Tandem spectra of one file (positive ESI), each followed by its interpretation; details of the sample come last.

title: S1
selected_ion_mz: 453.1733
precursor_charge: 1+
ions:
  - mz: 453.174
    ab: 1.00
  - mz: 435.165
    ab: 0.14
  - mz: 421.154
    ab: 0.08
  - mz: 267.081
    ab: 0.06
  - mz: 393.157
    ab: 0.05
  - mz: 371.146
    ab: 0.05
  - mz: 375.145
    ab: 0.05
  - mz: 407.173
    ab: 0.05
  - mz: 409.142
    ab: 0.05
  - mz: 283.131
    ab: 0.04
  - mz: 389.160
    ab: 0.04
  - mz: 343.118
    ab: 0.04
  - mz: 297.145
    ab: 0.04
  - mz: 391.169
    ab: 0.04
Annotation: Ion formula probably C22H29O10+. This ion alone may not settle the call. tR 268 s.

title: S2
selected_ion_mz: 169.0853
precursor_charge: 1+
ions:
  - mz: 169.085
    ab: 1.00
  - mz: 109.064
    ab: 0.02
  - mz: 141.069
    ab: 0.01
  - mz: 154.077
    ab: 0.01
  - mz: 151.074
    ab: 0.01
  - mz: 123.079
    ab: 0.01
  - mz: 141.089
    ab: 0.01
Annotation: Ion C9H13O3+, likely [M+H]+ of C9H12O3; structure open. tR 340 s.
Annotated peaks: 109.064 C7H9O+ (loss of C2H4O2); 123.079 C8H11O+ (loss of CH2O2); 141.089 C8H13O2+ (loss of CO); 151.074 C9H11O2+ (loss of H2O); 169.085 C9H13O3+ (precursor)
Possible structures for C9H12O3 [M+H]+ (probability): 11% 3-(3-methylbut-2-enyl)oxolane-2,5-dione, CC(C)=CCC1CC(=O)OC1=O; 4% 3-but-2-enyl-4-methyloxolane-2,5-dione, CC=CCC1C(=O)OC(=O)C1C; 4% 3-(6-oxocyclohexen-1-yl)propanoic acid, O=C(O)CCC1=CCCCC1=O; 81% not listed

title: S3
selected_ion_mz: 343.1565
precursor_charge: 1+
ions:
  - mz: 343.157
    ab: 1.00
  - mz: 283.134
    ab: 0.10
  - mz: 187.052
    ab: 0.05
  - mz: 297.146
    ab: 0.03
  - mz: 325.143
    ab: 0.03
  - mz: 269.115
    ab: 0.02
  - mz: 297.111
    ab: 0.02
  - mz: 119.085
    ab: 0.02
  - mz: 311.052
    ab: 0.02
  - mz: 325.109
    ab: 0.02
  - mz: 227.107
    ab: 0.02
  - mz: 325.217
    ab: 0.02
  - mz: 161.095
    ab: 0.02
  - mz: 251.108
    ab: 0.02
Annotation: Mass differences fit C2H4O2 to 283.134. Low-mass fragments fit 119.085 C9H11+. tR 229 s.

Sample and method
Source given for the study: environmental samples
Acquired on: LTQ Orbitrap Elite
Study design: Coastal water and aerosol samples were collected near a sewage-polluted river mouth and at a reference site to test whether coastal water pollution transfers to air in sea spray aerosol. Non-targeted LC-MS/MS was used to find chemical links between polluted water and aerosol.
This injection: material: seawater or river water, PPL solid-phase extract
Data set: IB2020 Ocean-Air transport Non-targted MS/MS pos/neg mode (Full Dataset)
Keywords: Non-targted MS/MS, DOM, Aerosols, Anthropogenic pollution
